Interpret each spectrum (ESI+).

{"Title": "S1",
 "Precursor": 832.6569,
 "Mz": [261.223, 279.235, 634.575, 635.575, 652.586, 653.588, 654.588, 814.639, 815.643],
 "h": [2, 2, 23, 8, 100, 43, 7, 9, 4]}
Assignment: Ion C46H90NO11+, likely [M+H]+ of C46H89NO11; structure open. Retention 14.8 min.
Annotated peaks: 814.639 C46H88NO10+ (loss of H2O); 652.586 C40H78NO5+; 635.575 C44H75O2+; 634.575 C40H76NO4+

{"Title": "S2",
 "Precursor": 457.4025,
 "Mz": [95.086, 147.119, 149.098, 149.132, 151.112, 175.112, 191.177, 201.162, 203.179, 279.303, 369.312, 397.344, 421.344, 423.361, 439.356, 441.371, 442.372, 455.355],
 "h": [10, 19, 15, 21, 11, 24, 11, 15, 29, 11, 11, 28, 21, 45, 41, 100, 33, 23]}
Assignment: Tentative composition C26H53N2O4+. Another ion of the same compound would help confirm this. Retention 14.8 min.

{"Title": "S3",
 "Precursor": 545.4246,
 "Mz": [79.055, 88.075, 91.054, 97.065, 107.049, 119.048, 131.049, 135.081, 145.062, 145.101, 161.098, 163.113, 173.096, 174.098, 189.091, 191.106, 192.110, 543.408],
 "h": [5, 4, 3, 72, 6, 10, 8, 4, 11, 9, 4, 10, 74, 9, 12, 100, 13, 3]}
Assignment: Low-mass fragments fit 145.101 C11H13+, 107.049 C7H7O+, 97.065 C6H9O+. Formula: undetermined. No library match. Retention 14.9 min.

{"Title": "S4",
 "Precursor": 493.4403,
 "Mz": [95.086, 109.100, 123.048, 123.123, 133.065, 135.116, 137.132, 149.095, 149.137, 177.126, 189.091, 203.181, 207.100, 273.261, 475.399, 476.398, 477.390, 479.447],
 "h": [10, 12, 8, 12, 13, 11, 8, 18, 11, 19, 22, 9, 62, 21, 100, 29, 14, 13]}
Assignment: Low-mass fragments fit 137.132 C10H17+, 95.086 C7H11+. Formula: undetermined. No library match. Retention 15.2 min.

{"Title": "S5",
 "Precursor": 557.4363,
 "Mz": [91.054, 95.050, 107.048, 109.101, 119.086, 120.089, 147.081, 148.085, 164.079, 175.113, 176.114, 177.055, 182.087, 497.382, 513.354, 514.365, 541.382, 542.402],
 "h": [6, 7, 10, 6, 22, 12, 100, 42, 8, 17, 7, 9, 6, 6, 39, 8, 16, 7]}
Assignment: Low-mass fragments fit 109.101 C8H13+, 91.054 C7H7+. Formula: undetermined. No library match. Retention 15.5 min.

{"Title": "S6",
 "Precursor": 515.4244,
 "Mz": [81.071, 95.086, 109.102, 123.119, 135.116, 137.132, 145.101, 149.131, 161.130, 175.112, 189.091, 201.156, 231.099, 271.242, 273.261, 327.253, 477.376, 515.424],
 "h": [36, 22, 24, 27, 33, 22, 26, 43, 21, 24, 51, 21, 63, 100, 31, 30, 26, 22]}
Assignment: Low-mass fragments fit 145.101 C11H13+, 137.132 C10H17+, 109.102 C8H13+. Formula: undetermined. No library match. Retention 15.0 min.

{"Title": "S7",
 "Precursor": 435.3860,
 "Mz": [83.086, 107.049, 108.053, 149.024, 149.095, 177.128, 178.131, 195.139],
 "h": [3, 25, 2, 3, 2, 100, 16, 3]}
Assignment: Tentative composition C28H51O3+. This scan alone may not settle the call. Retention 15.3 min.
Annotated peaks: 177.128 C12H17O+; 107.049 C7H7O+

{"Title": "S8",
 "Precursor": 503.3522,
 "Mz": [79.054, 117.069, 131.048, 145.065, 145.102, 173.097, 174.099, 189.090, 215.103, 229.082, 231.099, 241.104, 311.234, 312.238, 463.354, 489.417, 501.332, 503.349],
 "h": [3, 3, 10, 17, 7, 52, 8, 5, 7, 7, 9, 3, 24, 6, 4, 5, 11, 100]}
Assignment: Low-mass fragments fit 145.102 C11H13+, 117.069 C9H9+, 79.054 C6H7+. Formula: undetermined. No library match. Retention 14.9 min.

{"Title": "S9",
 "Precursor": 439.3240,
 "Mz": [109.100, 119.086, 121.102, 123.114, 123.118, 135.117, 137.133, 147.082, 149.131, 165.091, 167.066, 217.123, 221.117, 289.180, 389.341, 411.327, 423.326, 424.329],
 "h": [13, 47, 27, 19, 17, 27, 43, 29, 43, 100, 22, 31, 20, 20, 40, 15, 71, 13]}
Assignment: Mass differences fit CO to 411.327. Low-mass fragments fit 137.133 C10H17+. Formula: undetermined. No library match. Retention 15.3 min.

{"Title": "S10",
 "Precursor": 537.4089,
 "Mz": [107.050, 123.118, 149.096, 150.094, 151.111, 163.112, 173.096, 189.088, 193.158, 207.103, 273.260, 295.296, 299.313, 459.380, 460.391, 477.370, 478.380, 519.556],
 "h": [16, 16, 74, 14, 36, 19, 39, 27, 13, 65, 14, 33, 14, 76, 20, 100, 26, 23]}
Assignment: Low-mass fragments fit 163.112 C11H15O+, 149.096 C10H13O+, 107.050 C7H7O+. Formula: undetermined. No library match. Retention 15.0 min.

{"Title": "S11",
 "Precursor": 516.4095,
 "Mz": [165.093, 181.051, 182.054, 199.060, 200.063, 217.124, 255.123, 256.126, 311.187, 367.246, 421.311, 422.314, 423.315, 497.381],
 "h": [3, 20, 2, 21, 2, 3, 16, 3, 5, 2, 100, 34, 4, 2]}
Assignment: Ion C32H54NO4+, likely [M+NH4]+ of C32H50O4; structure open. This scan alone may not settle the call. Retention 15.5 min.
Annotated peaks: 421.311 C29H41O2+ (loss of C3H13NO2)

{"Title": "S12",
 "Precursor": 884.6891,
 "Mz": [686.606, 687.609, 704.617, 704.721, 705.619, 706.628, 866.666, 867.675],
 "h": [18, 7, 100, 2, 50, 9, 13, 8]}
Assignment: Tentatively the lipid HexCer 44:3;O5 (C50H93NO11, [M+H]+). Retention 15.2 min.
Annotated peaks: 704.617 C44H82NO5+

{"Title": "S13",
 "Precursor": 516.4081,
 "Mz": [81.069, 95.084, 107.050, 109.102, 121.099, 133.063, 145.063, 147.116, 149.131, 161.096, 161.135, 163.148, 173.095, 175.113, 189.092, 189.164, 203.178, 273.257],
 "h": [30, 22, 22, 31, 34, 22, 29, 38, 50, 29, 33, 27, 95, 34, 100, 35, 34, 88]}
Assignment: Ion C32H54NO4+, likely [M+NH4]+ of C32H50O4; structure open. Retention 15.0 min.
Annotated peaks: 273.257 C20H33+; 189.164 C14H21+; 189.092 C12H13O2+; 175.113 C12H15O+; 173.095 C12H13O+; 161.096 C11H13O+; 109.102 C8H13+; 107.050 C7H7O+; 81.069 C6H9+

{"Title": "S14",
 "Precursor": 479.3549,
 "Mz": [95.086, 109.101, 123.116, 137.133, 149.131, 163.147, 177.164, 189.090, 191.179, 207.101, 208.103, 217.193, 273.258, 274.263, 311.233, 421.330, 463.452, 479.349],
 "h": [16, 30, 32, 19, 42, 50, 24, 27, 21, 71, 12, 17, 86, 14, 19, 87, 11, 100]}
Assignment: Low-mass fragments fit 137.133 C10H17+, 109.101 C8H13+, 95.086 C7H11+. Formula: undetermined. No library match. Retention 15.0 min.

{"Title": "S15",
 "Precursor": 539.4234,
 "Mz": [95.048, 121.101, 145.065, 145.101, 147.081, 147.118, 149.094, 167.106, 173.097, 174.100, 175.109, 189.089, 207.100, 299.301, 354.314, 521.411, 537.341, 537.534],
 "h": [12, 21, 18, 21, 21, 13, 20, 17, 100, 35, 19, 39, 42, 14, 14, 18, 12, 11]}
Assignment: Low-mass fragments fit 145.101 C11H13+. Formula: undetermined. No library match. Retention 14.9 min.

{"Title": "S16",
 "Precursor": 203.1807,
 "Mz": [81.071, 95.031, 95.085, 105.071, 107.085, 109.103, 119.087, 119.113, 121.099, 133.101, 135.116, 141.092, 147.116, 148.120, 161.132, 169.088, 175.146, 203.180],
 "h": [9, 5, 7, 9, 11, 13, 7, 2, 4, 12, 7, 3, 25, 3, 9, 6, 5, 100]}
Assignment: Ion C15H23+, likely [M+H-H2O]+ of C15H24O; structure open. This scan alone may not settle the call. Retention 15.4 min.
Annotated peaks: 161.132 C12H17+ (loss of C3H6); 133.101 C10H13+ (loss of C5H10); 107.085 C8H11+ (loss of C7H12); 95.085 C7H11+

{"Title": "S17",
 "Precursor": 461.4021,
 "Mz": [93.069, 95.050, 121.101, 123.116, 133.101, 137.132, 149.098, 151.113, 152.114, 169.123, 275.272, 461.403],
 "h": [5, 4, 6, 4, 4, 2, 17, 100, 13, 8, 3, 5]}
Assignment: Low-mass fragments fit 169.123 C10H17O2+. Formula: undetermined. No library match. Retention 15.5 min.

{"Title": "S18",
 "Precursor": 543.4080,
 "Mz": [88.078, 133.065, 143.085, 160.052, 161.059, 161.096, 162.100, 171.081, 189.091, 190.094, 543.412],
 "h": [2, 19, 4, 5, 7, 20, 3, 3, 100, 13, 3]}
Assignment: Tentative composition C34H55O5+. This scan alone may not settle the call. Retention 15.4 min.
Annotated peaks: 189.091 C12H13O2+; 161.096 C11H13O+; 161.059 C10H9O2+; 133.065 C9H9O+

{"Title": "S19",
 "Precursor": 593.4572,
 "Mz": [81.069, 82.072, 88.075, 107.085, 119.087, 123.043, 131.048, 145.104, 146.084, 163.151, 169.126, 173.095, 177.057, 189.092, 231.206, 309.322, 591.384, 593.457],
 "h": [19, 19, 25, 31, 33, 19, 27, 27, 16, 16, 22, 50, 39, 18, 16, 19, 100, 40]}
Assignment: Low-mass fragments fit 107.085 C8H11+, 88.075 C4H10NO+. Formula: undetermined. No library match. Retention 14.9 min.

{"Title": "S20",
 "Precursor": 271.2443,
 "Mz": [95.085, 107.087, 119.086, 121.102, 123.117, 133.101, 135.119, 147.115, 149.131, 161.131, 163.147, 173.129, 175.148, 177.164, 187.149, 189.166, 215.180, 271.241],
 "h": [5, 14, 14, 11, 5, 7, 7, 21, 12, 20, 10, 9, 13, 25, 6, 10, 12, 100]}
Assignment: Tentative composition C20H31+. This scan alone may not settle the call. Retention 14.8 min.

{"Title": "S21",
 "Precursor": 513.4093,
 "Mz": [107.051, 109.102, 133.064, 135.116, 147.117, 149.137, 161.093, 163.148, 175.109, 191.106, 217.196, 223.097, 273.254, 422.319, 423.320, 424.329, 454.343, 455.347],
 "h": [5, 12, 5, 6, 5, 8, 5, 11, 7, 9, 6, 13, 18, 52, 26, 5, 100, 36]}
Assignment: Formula: undetermined. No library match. Retention 15.3 min.

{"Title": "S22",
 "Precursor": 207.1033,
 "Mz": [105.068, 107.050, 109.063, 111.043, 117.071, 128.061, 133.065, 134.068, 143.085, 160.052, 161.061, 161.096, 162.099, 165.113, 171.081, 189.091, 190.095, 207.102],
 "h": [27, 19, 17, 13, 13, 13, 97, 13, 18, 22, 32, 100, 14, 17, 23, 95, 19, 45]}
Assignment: Tentative composition C12H15O3+. This spectrum alone may not be enough to confirm it. Retention 15.0 min.
Annotated peaks: 207.102 precursor; 189.091 C12H13O2+ (loss of H2O); 171.081 C12H11O+ (loss of 2 H2O); 161.096 C11H13O+ (loss of CH2O2); 160.052 C10H8O2+•; 143.085 C11H11+ (loss of CH2O2 + H2O); 133.065 C9H9O+ (loss of C3H6O2); 128.061 C10H8+•; 111.043 C6H7O2+ (loss of C6H8O)

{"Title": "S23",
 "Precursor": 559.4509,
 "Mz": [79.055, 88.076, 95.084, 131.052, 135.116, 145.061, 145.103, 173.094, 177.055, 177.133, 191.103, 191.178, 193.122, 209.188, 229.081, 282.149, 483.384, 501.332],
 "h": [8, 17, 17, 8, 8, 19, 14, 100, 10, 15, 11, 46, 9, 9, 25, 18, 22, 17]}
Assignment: Tentative composition C34H59N2O4+. Another ion of the same compound would help confirm this. Much of the strong signal is not assigned to this ion. Retention 15.1 min.

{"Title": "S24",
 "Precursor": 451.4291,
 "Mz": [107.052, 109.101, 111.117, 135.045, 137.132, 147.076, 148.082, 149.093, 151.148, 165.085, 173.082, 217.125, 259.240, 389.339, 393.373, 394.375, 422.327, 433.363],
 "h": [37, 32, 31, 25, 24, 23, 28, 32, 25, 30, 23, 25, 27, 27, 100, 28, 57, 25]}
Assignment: Low-mass fragments fit 151.148 C11H19+, 147.076 C5H11N2O3+, 137.132 C10H17+, 111.117 C8H15+, 109.101 C8H13+. Formula: undetermined. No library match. Retention 15.3 min.

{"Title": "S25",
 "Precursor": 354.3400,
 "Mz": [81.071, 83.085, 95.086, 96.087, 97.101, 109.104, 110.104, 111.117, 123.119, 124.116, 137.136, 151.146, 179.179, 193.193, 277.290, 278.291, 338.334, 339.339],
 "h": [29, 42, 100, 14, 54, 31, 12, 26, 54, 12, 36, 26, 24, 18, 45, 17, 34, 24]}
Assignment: The ion is C22H44NO2+. This scan alone may not settle the call. Retention 15.2 min.

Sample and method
Organism or sample type: Euphorbia hyssopifolia
MS platform: Maxis II q-TOF
Preparation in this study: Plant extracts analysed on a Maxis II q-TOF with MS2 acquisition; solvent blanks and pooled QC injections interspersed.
Material: stem
Dataset: Various plant parts
Tags: Euphorbia, LC-MS
